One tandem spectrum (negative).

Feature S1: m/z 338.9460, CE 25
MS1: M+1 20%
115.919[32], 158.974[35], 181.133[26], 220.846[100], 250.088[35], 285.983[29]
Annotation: Reads as inorganic or metal-containing ion. Confidence 0.80. It comes off at 1.7 min.

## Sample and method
Species: Homo sapiens
Instrument: Thermo Q Exactive Orbitrap
This injection: genotype: STBD1 knockdown (shSTBD1); strain: RCC4; method: negative ion mode; medium: DMEM with 10% fetal bovine serum; extract: methanol-chloroform lipid extraction; material: renal cancer cells
Project: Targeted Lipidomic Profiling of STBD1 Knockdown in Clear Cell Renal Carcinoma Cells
